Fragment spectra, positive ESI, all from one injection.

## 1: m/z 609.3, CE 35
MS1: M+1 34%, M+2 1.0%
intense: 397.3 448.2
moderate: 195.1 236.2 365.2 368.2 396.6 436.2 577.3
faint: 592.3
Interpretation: [M+H]+ of C33H40N2O9; best candidate, uncertain: Reserpine, COC(=O)C1C2CC3c4[nH]c5cc(OC)ccc5c4CCN3CC2CC(OC(=O)c2cc(OC)c(OC)c(OC)c2)C1OC. The call may need more than this one scan. It comes off at 159 s.
Possible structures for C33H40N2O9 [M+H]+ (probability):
51% Reserpine, COC(=O)C1C2CC3c4[nH]c5cc(OC)ccc5c4CCN3CC2CC(OC(=O)c2cc(OC)c(OC)c(OC)c2)C1OC
7% Methoserpidine, COC(=O)C1C2CC3c4[nH]c5ccc(OC)cc5c4CCN3CC2CC(OC(=O)c2cc(OC)c(OC)c(OC)c2)C1OC
42% other

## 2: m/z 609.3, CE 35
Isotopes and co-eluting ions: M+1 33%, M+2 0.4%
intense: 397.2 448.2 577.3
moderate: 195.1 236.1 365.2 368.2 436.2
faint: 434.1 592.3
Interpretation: Best ion formula, uncertain: C33H41N2O9+. The call may need more than this one scan. It comes off at 1186 s.

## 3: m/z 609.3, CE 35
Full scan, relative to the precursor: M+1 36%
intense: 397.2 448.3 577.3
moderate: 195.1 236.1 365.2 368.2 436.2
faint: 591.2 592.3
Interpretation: Best ion formula, uncertain: C33H41N2O9+. The call may need more than this one scan. It comes off at 1603 s.

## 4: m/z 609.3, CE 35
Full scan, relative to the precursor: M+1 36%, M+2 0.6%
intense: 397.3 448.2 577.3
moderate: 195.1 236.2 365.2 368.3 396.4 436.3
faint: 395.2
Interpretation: Best ion formula, uncertain: C33H41N2O9+. The call may need more than this one scan. It comes off at 999 s.
Possible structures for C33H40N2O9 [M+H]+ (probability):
51% Reserpine, COC(=O)C1C2CC3c4[nH]c5cc(OC)ccc5c4CCN3CC2CC(OC(=O)c2cc(OC)c(OC)c(OC)c2)C1OC
6% Methoserpidine, COC(=O)C1C2CC3c4[nH]c5ccc(OC)cc5c4CCN3CC2CC(OC(=O)c2cc(OC)c(OC)c(OC)c2)C1OC
43% other

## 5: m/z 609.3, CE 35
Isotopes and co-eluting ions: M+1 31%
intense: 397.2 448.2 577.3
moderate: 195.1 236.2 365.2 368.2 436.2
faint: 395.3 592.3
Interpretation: [M+H]+ of C33H40N2O9; best candidate, uncertain: Reserpine, COC(=O)C1C2CC3c4[nH]c5cc(OC)ccc5c4CCN3CC2CC(OC(=O)c2cc(OC)c(OC)c(OC)c2)C1OC. The call may need more than this one scan. It comes off at 1051 s.
Possible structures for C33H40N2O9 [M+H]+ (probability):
50% Reserpine, COC(=O)C1C2CC3c4[nH]c5cc(OC)ccc5c4CCN3CC2CC(OC(=O)c2cc(OC)c(OC)c(OC)c2)C1OC
7% Methoserpidine, COC(=O)C1C2CC3c4[nH]c5ccc(OC)cc5c4CCN3CC2CC(OC(=O)c2cc(OC)c(OC)c(OC)c2)C1OC
43% other

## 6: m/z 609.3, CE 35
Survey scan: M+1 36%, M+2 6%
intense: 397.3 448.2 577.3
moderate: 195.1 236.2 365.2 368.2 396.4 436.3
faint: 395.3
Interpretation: [M+H]+ of C33H40N2O9; best candidate, uncertain: Reserpine, COC(=O)C1C2CC3c4[nH]c5cc(OC)ccc5c4CCN3CC2CC(OC(=O)c2cc(OC)c(OC)c(OC)c2)C1OC. The call may need more than this one scan. It comes off at 447 s.
Possible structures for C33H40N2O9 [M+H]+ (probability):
52% Reserpine, COC(=O)C1C2CC3c4[nH]c5cc(OC)ccc5c4CCN3CC2CC(OC(=O)c2cc(OC)c(OC)c(OC)c2)C1OC
7% Methoserpidine, COC(=O)C1C2CC3c4[nH]c5ccc(OC)cc5c4CCN3CC2CC(OC(=O)c2cc(OC)c(OC)c(OC)c2)C1OC
41% other

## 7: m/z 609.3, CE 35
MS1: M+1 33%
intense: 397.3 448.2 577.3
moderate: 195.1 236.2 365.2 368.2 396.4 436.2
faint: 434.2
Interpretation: Best ion formula, uncertain: C33H41N2O9+. The call may need more than this one scan. It comes off at 1132 s.
Possible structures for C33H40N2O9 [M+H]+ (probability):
51% Reserpine, COC(=O)C1C2CC3c4[nH]c5cc(OC)ccc5c4CCN3CC2CC(OC(=O)c2cc(OC)c(OC)c(OC)c2)C1OC
6% Methoserpidine, COC(=O)C1C2CC3c4[nH]c5ccc(OC)cc5c4CCN3CC2CC(OC(=O)c2cc(OC)c(OC)c(OC)c2)C1OC
43% other

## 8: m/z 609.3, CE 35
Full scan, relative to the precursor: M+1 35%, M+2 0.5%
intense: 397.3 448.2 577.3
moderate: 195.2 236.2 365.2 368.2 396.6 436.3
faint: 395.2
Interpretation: [M+H]+ of C33H40N2O9; best candidate, uncertain: Reserpine, COC(=O)C1C2CC3c4[nH]c5cc(OC)ccc5c4CCN3CC2CC(OC(=O)c2cc(OC)c(OC)c(OC)c2)C1OC. The call may need more than this one scan. It comes off at 315 s.
Possible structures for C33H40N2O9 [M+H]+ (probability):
52% Reserpine, COC(=O)C1C2CC3c4[nH]c5cc(OC)ccc5c4CCN3CC2CC(OC(=O)c2cc(OC)c(OC)c(OC)c2)C1OC
7% Methoserpidine, COC(=O)C1C2CC3c4[nH]c5ccc(OC)cc5c4CCN3CC2CC(OC(=O)c2cc(OC)c(OC)c(OC)c2)C1OC
41% other

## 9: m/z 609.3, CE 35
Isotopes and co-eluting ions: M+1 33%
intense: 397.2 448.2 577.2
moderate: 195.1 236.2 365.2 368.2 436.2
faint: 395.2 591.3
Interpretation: [M+H]+ of C33H40N2O9; best candidate, uncertain: Reserpine, COC(=O)C1C2CC3c4[nH]c5cc(OC)ccc5c4CCN3CC2CC(OC(=O)c2cc(OC)c(OC)c(OC)c2)C1OC. The call may need more than this one scan. It comes off at 511 s.
Possible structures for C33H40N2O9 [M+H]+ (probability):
50% Reserpine, COC(=O)C1C2CC3c4[nH]c5cc(OC)ccc5c4CCN3CC2CC(OC(=O)c2cc(OC)c(OC)c(OC)c2)C1OC
7% Methoserpidine, COC(=O)C1C2CC3c4[nH]c5ccc(OC)cc5c4CCN3CC2CC(OC(=O)c2cc(OC)c(OC)c(OC)c2)C1OC
43% other

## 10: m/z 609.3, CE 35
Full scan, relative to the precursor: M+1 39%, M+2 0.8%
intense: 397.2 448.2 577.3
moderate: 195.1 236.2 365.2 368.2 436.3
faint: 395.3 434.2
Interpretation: Best ion formula, uncertain: C33H41N2O9+. The call may need more than this one scan. It comes off at 467 s.
Possible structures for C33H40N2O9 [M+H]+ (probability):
57% Reserpine, COC(=O)C1C2CC3c4[nH]c5cc(OC)ccc5c4CCN3CC2CC(OC(=O)c2cc(OC)c(OC)c(OC)c2)C1OC
7% Methoserpidine, COC(=O)C1C2CC3c4[nH]c5ccc(OC)cc5c4CCN3CC2CC(OC(=O)c2cc(OC)c(OC)c(OC)c2)C1OC
36% other

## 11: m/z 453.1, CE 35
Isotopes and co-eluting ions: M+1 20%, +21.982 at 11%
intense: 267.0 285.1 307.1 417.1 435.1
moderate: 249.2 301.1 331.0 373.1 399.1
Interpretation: Best ion formula, uncertain: C21H25O11+. The call may need more than this one scan. It comes off at 1285 s.

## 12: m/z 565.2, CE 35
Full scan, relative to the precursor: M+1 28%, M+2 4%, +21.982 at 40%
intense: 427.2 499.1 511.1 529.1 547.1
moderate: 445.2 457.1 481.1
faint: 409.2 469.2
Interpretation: Best ion formula, uncertain: C26H29O14+. The call may need more than this one scan. It comes off at 1639 s.

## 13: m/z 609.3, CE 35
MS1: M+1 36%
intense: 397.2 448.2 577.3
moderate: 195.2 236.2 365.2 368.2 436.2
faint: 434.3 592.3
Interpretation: Best ion formula, uncertain: C33H41N2O9+. The call may need more than this one scan. It comes off at 1564 s.
Possible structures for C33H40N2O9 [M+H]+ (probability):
57% Reserpine, COC(=O)C1C2CC3c4[nH]c5cc(OC)ccc5c4CCN3CC2CC(OC(=O)c2cc(OC)c(OC)c(OC)c2)C1OC
7% Methoserpidine, COC(=O)C1C2CC3c4[nH]c5ccc(OC)cc5c4CCN3CC2CC(OC(=O)c2cc(OC)c(OC)c(OC)c2)C1OC
36% other

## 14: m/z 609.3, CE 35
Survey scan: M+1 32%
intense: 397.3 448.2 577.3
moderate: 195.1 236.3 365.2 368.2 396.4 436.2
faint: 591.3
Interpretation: Best ion formula, uncertain: C33H41N2O9+. The call may need more than this one scan. It comes off at 730 s.
Possible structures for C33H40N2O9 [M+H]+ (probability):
51% Reserpine, COC(=O)C1C2CC3c4[nH]c5cc(OC)ccc5c4CCN3CC2CC(OC(=O)c2cc(OC)c(OC)c(OC)c2)C1OC
6% Methoserpidine, COC(=O)C1C2CC3c4[nH]c5ccc(OC)cc5c4CCN3CC2CC(OC(=O)c2cc(OC)c(OC)c(OC)c2)C1OC
43% other

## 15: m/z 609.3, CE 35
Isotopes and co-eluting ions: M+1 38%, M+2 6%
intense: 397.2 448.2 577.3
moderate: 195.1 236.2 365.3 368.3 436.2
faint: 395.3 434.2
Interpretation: [M+H]+ of C33H40N2O9; best candidate, uncertain: Reserpine, COC(=O)C1C2CC3c4[nH]c5cc(OC)ccc5c4CCN3CC2CC(OC(=O)c2cc(OC)c(OC)c(OC)c2)C1OC. The call may need more than this one scan. It comes off at 649 s.
Possible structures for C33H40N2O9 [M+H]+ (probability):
51% Reserpine, COC(=O)C1C2CC3c4[nH]c5cc(OC)ccc5c4CCN3CC2CC(OC(=O)c2cc(OC)c(OC)c(OC)c2)C1OC
7% Methoserpidine, COC(=O)C1C2CC3c4[nH]c5ccc(OC)cc5c4CCN3CC2CC(OC(=O)c2cc(OC)c(OC)c(OC)c2)C1OC
42% other

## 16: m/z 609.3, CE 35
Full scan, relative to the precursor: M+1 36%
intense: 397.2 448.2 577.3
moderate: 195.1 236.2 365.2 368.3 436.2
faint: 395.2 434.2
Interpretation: [M+H]+ of C33H40N2O9; best candidate, uncertain: Reserpine, COC(=O)C1C2CC3c4[nH]c5cc(OC)ccc5c4CCN3CC2CC(OC(=O)c2cc(OC)c(OC)c(OC)c2)C1OC. The call may need more than this one scan. It comes off at 555 s.
Possible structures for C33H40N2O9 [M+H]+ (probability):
51% Reserpine, COC(=O)C1C2CC3c4[nH]c5cc(OC)ccc5c4CCN3CC2CC(OC(=O)c2cc(OC)c(OC)c(OC)c2)C1OC
7% Methoserpidine, COC(=O)C1C2CC3c4[nH]c5ccc(OC)cc5c4CCN3CC2CC(OC(=O)c2cc(OC)c(OC)c(OC)c2)C1OC
42% other

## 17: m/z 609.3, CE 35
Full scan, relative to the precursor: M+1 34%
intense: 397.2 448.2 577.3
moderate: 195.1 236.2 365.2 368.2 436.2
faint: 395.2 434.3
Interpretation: [M+H]+ of C33H40N2O9; best candidate, uncertain: Reserpine, COC(=O)C1C2CC3c4[nH]c5cc(OC)ccc5c4CCN3CC2CC(OC(=O)c2cc(OC)c(OC)c(OC)c2)C1OC. The call may need more than this one scan. It comes off at 622 s.
Possible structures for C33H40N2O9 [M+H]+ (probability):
50% Reserpine, COC(=O)C1C2CC3c4[nH]c5cc(OC)ccc5c4CCN3CC2CC(OC(=O)c2cc(OC)c(OC)c(OC)c2)C1OC
7% Methoserpidine, COC(=O)C1C2CC3c4[nH]c5ccc(OC)cc5c4CCN3CC2CC(OC(=O)c2cc(OC)c(OC)c(OC)c2)C1OC
43% other

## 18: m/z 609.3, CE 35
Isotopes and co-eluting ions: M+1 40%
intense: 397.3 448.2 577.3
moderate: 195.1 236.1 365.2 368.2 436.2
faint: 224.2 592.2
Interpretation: Best ion formula, uncertain: C33H41N2O9+. The call may need more than this one scan. It comes off at 1415 s.
Possible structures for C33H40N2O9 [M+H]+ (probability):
57% Reserpine, COC(=O)C1C2CC3c4[nH]c5cc(OC)ccc5c4CCN3CC2CC(OC(=O)c2cc(OC)c(OC)c(OC)c2)C1OC
7% Methoserpidine, COC(=O)C1C2CC3c4[nH]c5ccc(OC)cc5c4CCN3CC2CC(OC(=O)c2cc(OC)c(OC)c(OC)c2)C1OC
36% other

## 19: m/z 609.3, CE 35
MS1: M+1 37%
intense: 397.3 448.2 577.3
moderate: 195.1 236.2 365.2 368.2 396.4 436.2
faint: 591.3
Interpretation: [M+H]+ of C33H40N2O9; best candidate, uncertain: Reserpine, COC(=O)C1C2CC3c4[nH]c5cc(OC)ccc5c4CCN3CC2CC(OC(=O)c2cc(OC)c(OC)c(OC)c2)C1OC. The call may need more than this one scan. It comes off at 344 s.
Possible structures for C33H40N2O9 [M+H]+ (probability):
50% Reserpine, COC(=O)C1C2CC3c4[nH]c5cc(OC)ccc5c4CCN3CC2CC(OC(=O)c2cc(OC)c(OC)c(OC)c2)C1OC
7% Methoserpidine, COC(=O)C1C2CC3c4[nH]c5ccc(OC)cc5c4CCN3CC2CC(OC(=O)c2cc(OC)c(OC)c(OC)c2)C1OC
43% other

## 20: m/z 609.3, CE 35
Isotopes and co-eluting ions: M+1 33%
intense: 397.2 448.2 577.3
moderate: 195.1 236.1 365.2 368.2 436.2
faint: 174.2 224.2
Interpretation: [M+H]+ of C33H40N2O9; best candidate, uncertain: Reserpine, COC(=O)C1C2CC3c4[nH]c5cc(OC)ccc5c4CCN3CC2CC(OC(=O)c2cc(OC)c(OC)c(OC)c2)C1OC. The call may need more than this one scan. It comes off at 1275 s.
Possible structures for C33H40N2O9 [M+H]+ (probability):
51% Reserpine, COC(=O)C1C2CC3c4[nH]c5cc(OC)ccc5c4CCN3CC2CC(OC(=O)c2cc(OC)c(OC)c(OC)c2)C1OC
7% Methoserpidine, COC(=O)C1C2CC3c4[nH]c5ccc(OC)cc5c4CCN3CC2CC(OC(=O)c2cc(OC)c(OC)c(OC)c2)C1OC
42% other

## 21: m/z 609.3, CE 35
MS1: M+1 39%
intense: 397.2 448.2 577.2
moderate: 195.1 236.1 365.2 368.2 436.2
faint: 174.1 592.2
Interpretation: Best ion formula, uncertain: C33H41N2O9+. The call may need more than this one scan. It comes off at 927 s.

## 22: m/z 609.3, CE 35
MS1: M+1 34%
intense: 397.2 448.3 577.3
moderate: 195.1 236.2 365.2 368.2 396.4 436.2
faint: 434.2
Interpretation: Best ion formula, uncertain: C33H41N2O9+. The call may need more than this one scan. It comes off at 1250 s.

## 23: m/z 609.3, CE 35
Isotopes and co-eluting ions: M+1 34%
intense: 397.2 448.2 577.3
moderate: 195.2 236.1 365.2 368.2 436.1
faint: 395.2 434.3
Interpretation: [M+H]+ of C33H40N2O9; best candidate, uncertain: Reserpine, COC(=O)C1C2CC3c4[nH]c5cc(OC)ccc5c4CCN3CC2CC(OC(=O)c2cc(OC)c(OC)c(OC)c2)C1OC. The call may need more than this one scan. It comes off at 1500 s.
Possible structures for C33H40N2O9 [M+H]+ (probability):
50% Reserpine, COC(=O)C1C2CC3c4[nH]c5cc(OC)ccc5c4CCN3CC2CC(OC(=O)c2cc(OC)c(OC)c(OC)c2)C1OC
7% Methoserpidine, COC(=O)C1C2CC3c4[nH]c5ccc(OC)cc5c4CCN3CC2CC(OC(=O)c2cc(OC)c(OC)c(OC)c2)C1OC
43% other

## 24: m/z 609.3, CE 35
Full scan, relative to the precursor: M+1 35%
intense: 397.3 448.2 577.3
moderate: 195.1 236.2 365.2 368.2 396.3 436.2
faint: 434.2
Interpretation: [M+H]+ of C33H40N2O9; best candidate, uncertain: Reserpine, COC(=O)C1C2CC3c4[nH]c5cc(OC)ccc5c4CCN3CC2CC(OC(=O)c2cc(OC)c(OC)c(OC)c2)C1OC. The call may need more than this one scan. It comes off at 952 s.
Possible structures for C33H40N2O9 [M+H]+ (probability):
51% Reserpine, COC(=O)C1C2CC3c4[nH]c5cc(OC)ccc5c4CCN3CC2CC(OC(=O)c2cc(OC)c(OC)c(OC)c2)C1OC
7% Methoserpidine, COC(=O)C1C2CC3c4[nH]c5ccc(OC)cc5c4CCN3CC2CC(OC(=O)c2cc(OC)c(OC)c(OC)c2)C1OC
42% other

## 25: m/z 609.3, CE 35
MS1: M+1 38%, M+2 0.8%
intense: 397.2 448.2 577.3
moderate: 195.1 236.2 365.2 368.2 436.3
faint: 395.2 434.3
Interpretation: [M+H]+ of C33H40N2O9; best candidate, uncertain: Reserpine, COC(=O)C1C2CC3c4[nH]c5cc(OC)ccc5c4CCN3CC2CC(OC(=O)c2cc(OC)c(OC)c(OC)c2)C1OC. The call may need more than this one scan. It comes off at 1087 s.
Possible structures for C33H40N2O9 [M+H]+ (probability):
50% Reserpine, COC(=O)C1C2CC3c4[nH]c5cc(OC)ccc5c4CCN3CC2CC(OC(=O)c2cc(OC)c(OC)c(OC)c2)C1OC
7% Methoserpidine, COC(=O)C1C2CC3c4[nH]c5ccc(OC)cc5c4CCN3CC2CC(OC(=O)c2cc(OC)c(OC)c(OC)c2)C1OC
43% other

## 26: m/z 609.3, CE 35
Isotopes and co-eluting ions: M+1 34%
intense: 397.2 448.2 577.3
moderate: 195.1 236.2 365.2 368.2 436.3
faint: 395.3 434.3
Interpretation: [M+H]+ of C33H40N2O9; best candidate, uncertain: Reserpine, COC(=O)C1C2CC3c4[nH]c5cc(OC)ccc5c4CCN3CC2CC(OC(=O)c2cc(OC)c(OC)c(OC)c2)C1OC. The call may need more than this one scan. It comes off at 862 s.
Possible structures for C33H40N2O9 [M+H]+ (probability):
51% Reserpine, COC(=O)C1C2CC3c4[nH]c5cc(OC)ccc5c4CCN3CC2CC(OC(=O)c2cc(OC)c(OC)c(OC)c2)C1OC
7% Methoserpidine, COC(=O)C1C2CC3c4[nH]c5ccc(OC)cc5c4CCN3CC2CC(OC(=O)c2cc(OC)c(OC)c(OC)c2)C1OC
42% other

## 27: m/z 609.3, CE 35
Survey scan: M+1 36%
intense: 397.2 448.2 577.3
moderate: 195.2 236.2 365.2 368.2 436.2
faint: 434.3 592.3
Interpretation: [M+H]+ of C33H40N2O9; best candidate, uncertain: Reserpine, COC(=O)C1C2CC3c4[nH]c5cc(OC)ccc5c4CCN3CC2CC(OC(=O)c2cc(OC)c(OC)c(OC)c2)C1OC. The call may need more than this one scan. It comes off at 801 s.
Possible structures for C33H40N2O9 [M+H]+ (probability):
51% Reserpine, COC(=O)C1C2CC3c4[nH]c5cc(OC)ccc5c4CCN3CC2CC(OC(=O)c2cc(OC)c(OC)c(OC)c2)C1OC
7% Methoserpidine, COC(=O)C1C2CC3c4[nH]c5ccc(OC)cc5c4CCN3CC2CC(OC(=O)c2cc(OC)c(OC)c(OC)c2)C1OC
42% other

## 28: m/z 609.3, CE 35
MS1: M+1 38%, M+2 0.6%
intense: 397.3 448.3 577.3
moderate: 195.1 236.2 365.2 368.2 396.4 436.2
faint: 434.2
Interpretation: Best ion formula, uncertain: C33H41N2O9+. The call may need more than this one scan. It comes off at 839 s.
Possible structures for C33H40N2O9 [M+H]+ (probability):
57% Reserpine, COC(=O)C1C2CC3c4[nH]c5cc(OC)ccc5c4CCN3CC2CC(OC(=O)c2cc(OC)c(OC)c(OC)c2)C1OC
7% Methoserpidine, COC(=O)C1C2CC3c4[nH]c5ccc(OC)cc5c4CCN3CC2CC(OC(=O)c2cc(OC)c(OC)c(OC)c2)C1OC
36% other

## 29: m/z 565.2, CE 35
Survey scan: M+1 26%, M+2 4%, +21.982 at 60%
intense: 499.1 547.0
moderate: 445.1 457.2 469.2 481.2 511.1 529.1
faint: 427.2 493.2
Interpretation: Best ion formula, uncertain: C26H29O14+. The call may need more than this one scan. It comes off at 1683 s.

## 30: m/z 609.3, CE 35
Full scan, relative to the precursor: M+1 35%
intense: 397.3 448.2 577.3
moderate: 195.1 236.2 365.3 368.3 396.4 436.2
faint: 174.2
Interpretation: Best ion formula, uncertain: C33H41N2O9+. The call may need more than this one scan. It comes off at 700 s.

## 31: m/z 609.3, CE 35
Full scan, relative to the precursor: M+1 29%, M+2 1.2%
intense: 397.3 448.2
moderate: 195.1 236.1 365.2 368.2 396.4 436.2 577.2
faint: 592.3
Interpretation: Best ion formula, uncertain: C33H41N2O9+. The call may need more than this one scan. It comes off at 20 s.
Possible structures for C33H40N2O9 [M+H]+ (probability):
57% Reserpine, COC(=O)C1C2CC3c4[nH]c5cc(OC)ccc5c4CCN3CC2CC(OC(=O)c2cc(OC)c(OC)c(OC)c2)C1OC
7% Methoserpidine, COC(=O)C1C2CC3c4[nH]c5ccc(OC)cc5c4CCN3CC2CC(OC(=O)c2cc(OC)c(OC)c(OC)c2)C1OC
36% other

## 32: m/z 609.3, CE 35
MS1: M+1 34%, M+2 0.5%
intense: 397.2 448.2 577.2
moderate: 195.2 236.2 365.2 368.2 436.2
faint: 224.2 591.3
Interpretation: [M+H]+ of C33H40N2O9; best candidate, uncertain: Reserpine, COC(=O)C1C2CC3c4[nH]c5cc(OC)ccc5c4CCN3CC2CC(OC(=O)c2cc(OC)c(OC)c(OC)c2)C1OC. The call may need more than this one scan. It comes off at 1626 s.
Possible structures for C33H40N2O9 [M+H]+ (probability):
51% Reserpine, COC(=O)C1C2CC3c4[nH]c5cc(OC)ccc5c4CCN3CC2CC(OC(=O)c2cc(OC)c(OC)c(OC)c2)C1OC
7% Methoserpidine, COC(=O)C1C2CC3c4[nH]c5ccc(OC)cc5c4CCN3CC2CC(OC(=O)c2cc(OC)c(OC)c(OC)c2)C1OC
42% other

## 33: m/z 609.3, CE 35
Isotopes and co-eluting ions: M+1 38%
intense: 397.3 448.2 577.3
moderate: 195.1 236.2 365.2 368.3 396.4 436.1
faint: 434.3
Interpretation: [M+H]+ of C33H40N2O9; best candidate, uncertain: Reserpine, COC(=O)C1C2CC3c4[nH]c5cc(OC)ccc5c4CCN3CC2CC(OC(=O)c2cc(OC)c(OC)c(OC)c2)C1OC. The call may need more than this one scan. It comes off at 1308 s.
Possible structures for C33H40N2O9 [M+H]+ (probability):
50% Reserpine, COC(=O)C1C2CC3c4[nH]c5cc(OC)ccc5c4CCN3CC2CC(OC(=O)c2cc(OC)c(OC)c(OC)c2)C1OC
7% Methoserpidine, COC(=O)C1C2CC3c4[nH]c5ccc(OC)cc5c4CCN3CC2CC(OC(=O)c2cc(OC)c(OC)c(OC)c2)C1OC
43% other

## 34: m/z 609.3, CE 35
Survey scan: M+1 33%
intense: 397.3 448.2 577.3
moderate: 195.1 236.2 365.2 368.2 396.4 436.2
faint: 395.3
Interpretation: [M+H]+ of C33H40N2O9; best candidate, uncertain: Reserpine, COC(=O)C1C2CC3c4[nH]c5cc(OC)ccc5c4CCN3CC2CC(OC(=O)c2cc(OC)c(OC)c(OC)c2)C1OC. The call may need more than this one scan. It comes off at 377 s.
Possible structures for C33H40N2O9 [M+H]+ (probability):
51% Reserpine, COC(=O)C1C2CC3c4[nH]c5cc(OC)ccc5c4CCN3CC2CC(OC(=O)c2cc(OC)c(OC)c(OC)c2)C1OC
7% Methoserpidine, COC(=O)C1C2CC3c4[nH]c5ccc(OC)cc5c4CCN3CC2CC(OC(=O)c2cc(OC)c(OC)c(OC)c2)C1OC
42% other

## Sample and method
Study organism: Jatropha curcas
Mass spectrometer: LTQ-FT (Thermo Fisher Scientific)
Sample metadata: organism: Jatropha curcas; tissue: leaf; isolate: KDRI2022_MSR1_SSP003
Data set: Jatropha curcas leaf metabolite analysis
Accession: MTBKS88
